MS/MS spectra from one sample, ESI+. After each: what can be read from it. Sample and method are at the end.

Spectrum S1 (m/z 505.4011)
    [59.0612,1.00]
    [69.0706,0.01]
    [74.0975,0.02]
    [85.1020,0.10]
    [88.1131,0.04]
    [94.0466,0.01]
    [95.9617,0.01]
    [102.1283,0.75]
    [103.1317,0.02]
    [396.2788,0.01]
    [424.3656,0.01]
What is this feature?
Candidate ion formulas, none certain: C30H53N2O4+ 0.75. The first would be C30H52N2O4 as [M+H]+. If C30H53N2O4+: fragment formulas: 102.1283 C6H16N+, 85.1020 C6H13+, 59.0612 C2H7N2+. Retention 3.2 min.

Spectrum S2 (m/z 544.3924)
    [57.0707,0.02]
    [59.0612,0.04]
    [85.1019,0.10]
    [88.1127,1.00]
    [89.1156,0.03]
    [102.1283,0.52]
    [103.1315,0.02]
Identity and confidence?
Low-mass fragments fit 102.1283 C6H16N+, 88.1127 C5H14N+, 85.1019 C6H13+. Candidate ion formulas, none certain: C40H50N+ 0.34. Retention 3.8 min.

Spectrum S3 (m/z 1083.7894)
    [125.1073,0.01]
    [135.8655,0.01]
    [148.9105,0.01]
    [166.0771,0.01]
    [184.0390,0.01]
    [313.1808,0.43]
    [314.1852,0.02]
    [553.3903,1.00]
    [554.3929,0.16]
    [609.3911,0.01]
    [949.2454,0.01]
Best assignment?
Ion formula C60H116NaO10S2+; adduct and structure open. This ion alone may not settle the call. Much of the strong signal is not assigned to this ion. Retention 6.0 min.

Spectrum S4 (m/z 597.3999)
    [59.0612,0.10] = C2H7N2+
    [163.1118,0.02]
    [203.1431,0.05] = C14H19O+
    [219.1744,1.00] = C15H23O+
    [220.1777,0.10]
Identity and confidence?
[M+NH4]+ of C34H49N3O5; best candidate, uncertain: Cn1c(=O)n(Cc2cc(C(C)(C)C)c(O)c(C(C)(C)C)c2)c(=O)n(Cc2cc(C(C)(C)C)c(O)c(C(C)(C)C)c2)c1=O. This ion alone may not settle the call. Estimated probability 0.59. Retention 2.3 min.

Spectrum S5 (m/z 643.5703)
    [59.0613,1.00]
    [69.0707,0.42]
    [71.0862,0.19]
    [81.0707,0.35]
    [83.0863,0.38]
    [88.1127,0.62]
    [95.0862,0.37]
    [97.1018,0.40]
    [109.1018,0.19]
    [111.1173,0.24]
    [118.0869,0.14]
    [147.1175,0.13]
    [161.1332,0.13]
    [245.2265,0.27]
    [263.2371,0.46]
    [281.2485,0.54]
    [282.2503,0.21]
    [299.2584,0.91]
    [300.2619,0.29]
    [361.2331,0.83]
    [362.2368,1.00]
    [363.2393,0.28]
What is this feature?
Low-mass fragments fit 161.1332 C12H17+, 147.1175 C11H15+, 118.0869 C5H12NO2+, 111.1173 C8H15+, 109.1018 C8H13+, 97.1018 C7H13+, 95.0862 C7H11+, 88.1127 C5H14N+, 83.0863 C6H11+, 81.0707 C6H9+, 71.0862 C5H11+, 69.0707 C5H9+, 59.0613 C2H7N2+. Retention 4.5 min.

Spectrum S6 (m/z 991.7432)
    [88.9116,0.02]
    [127.1124,0.05] = C8H15O+
    [184.0748,0.04]
    [235.0630,0.03]
    [254.1525,0.03]
    [300.0050,0.02]
    [327.2528,0.03]
    [341.2704,0.13] = C20H37O4+
    [363.2518,0.04]
    [507.3673,1.00]
    [508.3665,0.20]
    [508.4889,0.03]
    [898.4850,0.03]
What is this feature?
Ion formula probably C56H104NaO12+. Retention 5.3 min.

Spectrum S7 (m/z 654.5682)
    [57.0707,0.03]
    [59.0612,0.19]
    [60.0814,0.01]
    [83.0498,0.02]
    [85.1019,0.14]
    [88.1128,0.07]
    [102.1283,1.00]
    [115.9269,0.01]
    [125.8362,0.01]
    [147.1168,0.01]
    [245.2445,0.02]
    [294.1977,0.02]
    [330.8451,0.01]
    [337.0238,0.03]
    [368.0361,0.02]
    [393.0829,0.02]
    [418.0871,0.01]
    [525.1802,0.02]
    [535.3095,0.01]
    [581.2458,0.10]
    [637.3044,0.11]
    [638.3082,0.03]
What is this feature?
Low-mass fragments fit 102.1283 C6H16N+, 88.1128 C5H14N+, 85.1019 C6H13+, 59.0612 C2H7N2+. Retention 3.7 min.

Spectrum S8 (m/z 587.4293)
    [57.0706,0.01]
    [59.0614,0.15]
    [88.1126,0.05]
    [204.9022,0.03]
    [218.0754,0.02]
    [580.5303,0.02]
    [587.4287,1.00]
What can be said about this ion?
Low-mass fragments fit 88.1126 C5H14N+, 59.0614 C2H7N2+, 57.0706 C4H9+. Retention 4.2 min.

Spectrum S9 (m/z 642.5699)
    [57.0709,0.27] = C4H9+
    [67.0553,0.39] = C5H7+
    [69.0707,0.70] = C5H9+
    [71.0865,0.35] = C5H11+
    [81.0706,0.70] = C6H9+
    [83.0862,0.75] = C6H11+
    [95.0862,0.84] = C7H11+
    [97.1018,0.61] = C7H13+
    [107.0863,0.25] = C8H11+
    [109.1018,0.59] = C8H13+
    [111.1178,0.39] = C8H15+
    [119.0867,0.25] = C9H11+
    [121.1018,0.25] = C9H13+
    [133.1022,0.33] = C10H13+
    [147.1175,0.24] = C11H15+
    [161.1335,0.24] = C12H17+
    [245.2264,0.95] = C18H29+
    [263.2368,0.80] = C18H31O+
    [281.2479,0.50] = C18H33O2+
    [295.2628,0.68] = C19H35O2+
    [299.2583,0.67] = C18H35O3+
    [313.2738,1.00] = C19H37O3+
What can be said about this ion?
Ion formula probably C38H76NO6+. Estimated probability 0.60. Retention 6.9 min.

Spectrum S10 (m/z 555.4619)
    [55.0551,0.05] = C4H7+
    [59.0613,1.00]
    [73.0656,0.05] = C4H9O+
    [74.0972,0.15]
    [81.0707,0.15] = C6H9+
    [83.0499,0.14] = C5H7O+
    [83.0863,0.11] = C6H11+
    [88.1128,0.12]
    [95.0863,0.09] = C7H11+
    [97.0654,0.05] = C6H9O+
    [97.1019,0.05] = C7H13+
    [101.0603,0.05] = C5H9O2+
    [109.1018,0.05] = C8H13+
    [111.0445,0.48] = C6H7O2+
    [115.0757,0.27] = C6H11O2+
    [121.1020,0.05] = C9H13+
    [129.0547,0.29] = C6H9O3+
    [143.0705,0.26] = C7H11O3+
    [161.0814,0.14] = C7H13O4+
    [324.0594,0.10]
    [519.4401,0.06] = C33H59O4+ (2 H2O lost)
    [537.4535,0.31] = C33H61O5+ (H2O lost)
Annotation?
Ion formula probably C33H63O6+. Estimated probability 0.54. Retention 4.3 min.

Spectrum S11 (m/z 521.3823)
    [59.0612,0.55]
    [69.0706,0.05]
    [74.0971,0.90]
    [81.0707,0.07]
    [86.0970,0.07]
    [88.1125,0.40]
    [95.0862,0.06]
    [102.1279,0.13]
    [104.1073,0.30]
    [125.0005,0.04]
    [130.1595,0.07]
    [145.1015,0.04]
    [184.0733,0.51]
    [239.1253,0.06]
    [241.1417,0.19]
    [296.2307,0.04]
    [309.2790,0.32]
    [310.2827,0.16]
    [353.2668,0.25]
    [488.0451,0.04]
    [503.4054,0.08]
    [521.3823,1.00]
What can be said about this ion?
Low-mass fragments fit 130.1595 C8H20N+, 104.1073 C5H14NO+, 102.1279 C6H16N+, 95.0862 C7H11+, 88.1125 C5H14N+, 86.0970 C5H12N+, 81.0707 C6H9+, 74.0971 C4H12N+, 69.0706 C5H9+, 59.0612 C2H7N2+. Retention 2.7 min.

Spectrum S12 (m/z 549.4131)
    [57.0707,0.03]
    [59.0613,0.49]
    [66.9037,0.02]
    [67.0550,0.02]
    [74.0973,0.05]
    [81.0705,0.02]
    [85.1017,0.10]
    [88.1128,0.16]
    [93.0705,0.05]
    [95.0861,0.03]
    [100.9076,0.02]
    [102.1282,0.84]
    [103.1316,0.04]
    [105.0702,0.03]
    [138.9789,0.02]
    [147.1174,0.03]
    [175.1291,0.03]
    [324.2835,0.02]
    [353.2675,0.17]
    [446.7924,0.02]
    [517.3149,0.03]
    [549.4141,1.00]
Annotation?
Low-mass fragments fit 102.1282 C6H16N+, 93.0705 C7H9+, 88.1128 C5H14N+, 85.1017 C6H13+, 74.0973 C4H12N+, 59.0613 C2H7N2+. Retention 3.5 min.

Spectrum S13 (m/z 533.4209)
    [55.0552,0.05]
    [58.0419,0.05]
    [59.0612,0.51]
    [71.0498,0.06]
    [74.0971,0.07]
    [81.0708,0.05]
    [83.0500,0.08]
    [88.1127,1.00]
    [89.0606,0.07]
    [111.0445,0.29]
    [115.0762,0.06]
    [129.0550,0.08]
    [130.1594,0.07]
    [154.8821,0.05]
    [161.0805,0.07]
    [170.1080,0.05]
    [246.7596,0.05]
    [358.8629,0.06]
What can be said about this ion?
Low-mass fragments fit 130.1594 C8H20N+, 115.0762 C6H11O2+, 89.0606 C4H9O2+, 88.1127 C5H14N+, 83.0500 C5H7O+, 74.0971 C4H12N+, 71.0498 C4H7O+, 59.0612 C2H7N2+. Retention 3.2 min.

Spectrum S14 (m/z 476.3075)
    [59.0612,1.00]
    [70.0658,0.04]
    [74.0971,0.73]
    [81.0706,0.04]
    [84.0814,0.04]
    [87.0448,0.05] = C4H7O2+
    [88.1127,0.63]
    [89.0603,0.44] = C4H9O2+
    [102.0919,0.12]
    [102.1283,0.18]
    [112.1126,0.05]
    [112.8961,0.11]
    [114.0665,0.04]
    [119.0859,0.04] = C9H11+
    [123.1171,0.12] = C9H15+
    [130.1596,0.10]
    [133.0861,0.19] = C6H13O3+
    [177.1123,0.06] = C8H17O4+
    [216.1241,0.11] = C10H18NO4+
    [275.1319,0.04]
    [434.2880,0.04]
    [459.2791,0.21] = C20H43O11+ (NH3 lost)
Best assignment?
Ion formula probably C20H46NO11+. Estimated probability 0.76. Retention 0.8 min.

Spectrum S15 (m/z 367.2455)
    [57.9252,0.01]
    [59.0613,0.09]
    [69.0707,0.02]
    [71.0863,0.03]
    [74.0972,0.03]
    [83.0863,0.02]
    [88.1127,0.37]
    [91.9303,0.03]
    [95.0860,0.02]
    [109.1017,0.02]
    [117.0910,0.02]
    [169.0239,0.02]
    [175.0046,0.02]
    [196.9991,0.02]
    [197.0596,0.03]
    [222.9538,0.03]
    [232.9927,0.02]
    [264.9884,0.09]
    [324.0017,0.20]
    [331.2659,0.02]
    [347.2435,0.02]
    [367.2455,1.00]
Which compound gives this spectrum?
Ion formula probably C19H36NaO5+. This ion alone may not settle the call. Retention 1.7 min.

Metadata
Sample origin: Homo sapiens
Preparation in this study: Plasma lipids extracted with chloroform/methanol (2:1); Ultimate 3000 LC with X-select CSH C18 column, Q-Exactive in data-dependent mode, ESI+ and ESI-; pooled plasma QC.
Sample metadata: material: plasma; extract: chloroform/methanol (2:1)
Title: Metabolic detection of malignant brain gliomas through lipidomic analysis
